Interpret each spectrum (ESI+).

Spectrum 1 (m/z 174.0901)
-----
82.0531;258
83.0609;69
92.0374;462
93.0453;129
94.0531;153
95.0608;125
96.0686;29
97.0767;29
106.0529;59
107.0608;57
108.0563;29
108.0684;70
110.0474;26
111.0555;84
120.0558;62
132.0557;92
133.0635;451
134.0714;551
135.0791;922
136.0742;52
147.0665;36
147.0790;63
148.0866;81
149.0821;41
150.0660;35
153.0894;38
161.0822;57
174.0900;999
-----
Fragments with one fitting formula: 161.0822 C8H9N4+, 134.0714 C7H8N3+, 132.0557 C7H6N3+, 120.0558 C6H6N3+, 107.0608 C6H7N2+. RT 447 s.

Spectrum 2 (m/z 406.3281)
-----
131.9910;56
169.9943;66
242.9898;56
249.2382;58
288.2156;59
338.3553;62
360.3225;804 "C22H43NNaO+ loss of CH2O2"
361.3336;373
406.3303;999 "precursor"
-----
C23H45NNaO3+; most likely C23H45NO3 as [M+Na]+. No structure assigned. A better scan would help confirm this. Estimated probability 0.71. RT 449 s.
Structure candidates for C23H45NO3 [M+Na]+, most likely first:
- Serinolamide A, CCCCCCCCCCCCCC=CCCC(=O)N(C)C(CO)COC: 26%
- 11-(dodecanoylamino)undecanoic acid, CCCCCCCCCCCC(=O)NCCCCCCCCCCC(=O)O: 3%
- something else: 71%

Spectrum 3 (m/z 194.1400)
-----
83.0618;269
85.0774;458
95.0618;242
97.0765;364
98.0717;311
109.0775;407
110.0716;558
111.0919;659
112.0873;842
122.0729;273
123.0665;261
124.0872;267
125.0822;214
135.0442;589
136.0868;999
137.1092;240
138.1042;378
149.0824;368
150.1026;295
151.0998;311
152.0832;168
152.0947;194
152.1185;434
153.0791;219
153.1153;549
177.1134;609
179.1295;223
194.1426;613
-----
The ion is C9H16N5+. RT 451 s.

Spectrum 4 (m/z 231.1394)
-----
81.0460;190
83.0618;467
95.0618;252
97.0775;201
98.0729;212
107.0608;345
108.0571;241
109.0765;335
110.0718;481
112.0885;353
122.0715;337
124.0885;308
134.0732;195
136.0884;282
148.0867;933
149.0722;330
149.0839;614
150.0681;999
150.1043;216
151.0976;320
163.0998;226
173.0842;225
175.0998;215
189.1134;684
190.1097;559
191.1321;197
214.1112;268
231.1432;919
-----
Fragments with one fitting formula: 109.0765 C6H9N2+. RT 452 s.

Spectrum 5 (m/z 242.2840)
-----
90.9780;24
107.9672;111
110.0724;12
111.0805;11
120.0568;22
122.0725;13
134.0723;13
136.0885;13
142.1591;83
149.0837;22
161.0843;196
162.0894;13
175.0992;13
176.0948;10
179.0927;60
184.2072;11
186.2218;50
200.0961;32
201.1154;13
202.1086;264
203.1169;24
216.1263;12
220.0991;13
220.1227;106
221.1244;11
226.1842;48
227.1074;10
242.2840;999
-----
Tentative composition C16H36N+. RT 453 s.

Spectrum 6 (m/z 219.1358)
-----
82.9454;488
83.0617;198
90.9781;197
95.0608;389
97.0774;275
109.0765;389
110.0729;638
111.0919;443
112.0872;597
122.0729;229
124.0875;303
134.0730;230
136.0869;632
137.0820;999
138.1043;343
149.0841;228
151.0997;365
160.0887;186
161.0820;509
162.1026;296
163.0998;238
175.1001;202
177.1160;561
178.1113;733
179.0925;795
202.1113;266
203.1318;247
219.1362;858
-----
Tentative composition C10H15N6+. Another ion of the same compound would help confirm this. RT 455 s.

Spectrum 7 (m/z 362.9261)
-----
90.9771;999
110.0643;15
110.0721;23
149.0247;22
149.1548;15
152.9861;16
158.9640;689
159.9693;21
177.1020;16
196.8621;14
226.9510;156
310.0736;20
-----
Reads as salt cluster ion (C5H5O10Na6+). Estimated probability 0.94. RT 458 s.

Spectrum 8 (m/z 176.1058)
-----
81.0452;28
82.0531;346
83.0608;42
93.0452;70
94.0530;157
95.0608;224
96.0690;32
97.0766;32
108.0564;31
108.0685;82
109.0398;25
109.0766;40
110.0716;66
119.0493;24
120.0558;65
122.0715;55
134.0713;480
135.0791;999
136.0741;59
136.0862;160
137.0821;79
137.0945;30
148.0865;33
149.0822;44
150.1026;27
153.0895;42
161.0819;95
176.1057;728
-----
Fragments with one fitting formula: 161.0819 C8H9N4+, 137.0821 C6H9N4+, 136.0862 C7H10N3+, 134.0713 C7H8N3+, 122.0715 C6H8N3+, 120.0558 C6H6N3+, 110.0716 C5H8N3+. RT 459 s.

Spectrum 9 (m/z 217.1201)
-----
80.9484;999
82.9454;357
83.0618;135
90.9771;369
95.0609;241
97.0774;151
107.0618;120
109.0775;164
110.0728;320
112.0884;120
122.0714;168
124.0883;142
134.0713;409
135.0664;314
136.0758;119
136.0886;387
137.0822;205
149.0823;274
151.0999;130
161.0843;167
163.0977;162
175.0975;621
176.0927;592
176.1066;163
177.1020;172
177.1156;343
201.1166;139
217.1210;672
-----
Fragments with one fitting formula: 163.0977 C8H11N4+, 149.0823 C7H9N4+, 137.0822 C6H9N4+, 134.0713 C7H8N3+, 122.0714 C6H8N3+, 95.0609 C5H7N2+. RT 460 s.

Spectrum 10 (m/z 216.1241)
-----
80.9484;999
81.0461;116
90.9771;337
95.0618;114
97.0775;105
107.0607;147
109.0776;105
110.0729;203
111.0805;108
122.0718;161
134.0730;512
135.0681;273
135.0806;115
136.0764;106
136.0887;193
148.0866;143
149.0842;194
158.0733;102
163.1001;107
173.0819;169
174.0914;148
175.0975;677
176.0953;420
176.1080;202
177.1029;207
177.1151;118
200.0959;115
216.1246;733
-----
The ion is C11H14N5+. Another ion of the same compound would help confirm this. Much of the strong signal is not assigned to this ion. RT 461 s.

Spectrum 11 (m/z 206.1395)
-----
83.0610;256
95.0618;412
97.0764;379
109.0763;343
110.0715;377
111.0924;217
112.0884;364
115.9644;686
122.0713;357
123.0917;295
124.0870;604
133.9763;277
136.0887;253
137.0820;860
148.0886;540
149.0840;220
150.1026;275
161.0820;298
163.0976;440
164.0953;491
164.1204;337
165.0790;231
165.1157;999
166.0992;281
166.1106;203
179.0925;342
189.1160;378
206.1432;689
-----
Mass differences fit C2H7N to 161.0820. Fragments with one fitting formula: 163.0976 C8H11N4+, 161.0820 C8H9N4+, 150.1026 C8H12N3+, 137.0820 C6H9N4+, 124.0870 C6H10N3+, 122.0713 C6H8N3+, 110.0715 C5H8N3+, 109.0763 C6H9N2+, 97.0764 C5H9N2+. Possible markers: 110.0715 (histidine immonium). RT 461 s.

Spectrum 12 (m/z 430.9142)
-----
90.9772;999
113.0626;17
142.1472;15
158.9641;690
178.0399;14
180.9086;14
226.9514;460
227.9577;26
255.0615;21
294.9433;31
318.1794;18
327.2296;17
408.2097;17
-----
Reads as salt cluster ion (C6H6O12Na7+). Estimated probability 0.84. RT 462 s.

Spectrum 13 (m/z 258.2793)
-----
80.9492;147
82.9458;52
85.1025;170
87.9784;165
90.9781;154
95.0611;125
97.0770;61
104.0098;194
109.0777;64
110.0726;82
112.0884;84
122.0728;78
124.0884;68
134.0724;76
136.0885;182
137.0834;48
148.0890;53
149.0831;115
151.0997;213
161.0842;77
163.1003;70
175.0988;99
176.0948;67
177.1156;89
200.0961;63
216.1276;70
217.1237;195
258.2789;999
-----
Reads as inorganic or metal-containing ion. A better scan would help confirm this. Estimated probability 0.78. RT 462 s.

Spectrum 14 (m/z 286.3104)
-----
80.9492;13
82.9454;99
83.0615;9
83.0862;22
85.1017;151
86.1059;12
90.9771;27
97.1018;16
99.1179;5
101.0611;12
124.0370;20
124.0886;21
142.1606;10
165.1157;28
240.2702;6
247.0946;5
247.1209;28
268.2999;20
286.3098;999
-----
The ion is C18H40NO+. A better scan would help confirm this. RT 464 s.

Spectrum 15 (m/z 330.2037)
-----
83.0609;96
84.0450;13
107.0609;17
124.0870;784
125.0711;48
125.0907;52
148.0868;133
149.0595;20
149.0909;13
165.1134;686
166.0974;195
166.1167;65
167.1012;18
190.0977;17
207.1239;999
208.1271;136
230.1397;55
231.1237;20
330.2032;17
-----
Fragments with one fitting formula: 166.0974 C8H12N3O+, 165.1134 C8H13N4+, 124.0870 C6H10N3+, 83.0609 C4H7N2+. RT 465 s.

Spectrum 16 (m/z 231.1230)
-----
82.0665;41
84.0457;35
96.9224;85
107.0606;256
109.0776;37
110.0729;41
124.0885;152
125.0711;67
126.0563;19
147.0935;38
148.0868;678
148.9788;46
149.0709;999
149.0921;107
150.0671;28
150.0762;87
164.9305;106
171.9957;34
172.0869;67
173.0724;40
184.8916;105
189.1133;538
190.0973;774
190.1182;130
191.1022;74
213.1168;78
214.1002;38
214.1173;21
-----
Mass differences fit C2H2O to 189.1133. Ranked ion formulas (unconfirmed): C12H15N4O+ (score 0.71, explains 62%). Top candidate: [M+H]+ of C12H14N4O. Under C12H15N4O+: fragment formulas: 190.0973 C10H12N3O+, 189.1133 C10H13N4+, 172.0869 C10H10N3+, 149.0709 C8H9N2O+, 148.0868 C8H10N3+, 125.0711 C6H9N2O+, 107.0606 C6H7N2+. RT 465 s.

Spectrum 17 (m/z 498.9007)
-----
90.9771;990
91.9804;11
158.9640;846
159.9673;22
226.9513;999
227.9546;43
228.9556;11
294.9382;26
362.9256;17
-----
Reads as salt cluster ion (C7H3O10F6Na6+). Estimated probability 0.96. RT 465 s.

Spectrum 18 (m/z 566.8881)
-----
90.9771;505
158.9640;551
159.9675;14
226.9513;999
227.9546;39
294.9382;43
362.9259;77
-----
Reads as inorganic or metal-containing ion. Estimated probability 0.80. RT 466 s.

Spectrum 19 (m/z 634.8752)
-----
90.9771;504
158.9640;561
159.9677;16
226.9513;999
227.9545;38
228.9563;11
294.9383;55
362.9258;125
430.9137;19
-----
Reads as inorganic or metal-containing ion. Estimated probability 0.80. RT 466 s.

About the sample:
Listed for the study as a whole: Homo sapiens, environmental samples
MS platform: Orbitrap (Q-Exactive)
Preparation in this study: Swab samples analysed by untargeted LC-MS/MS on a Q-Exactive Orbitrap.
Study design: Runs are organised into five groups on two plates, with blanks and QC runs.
Material: swab
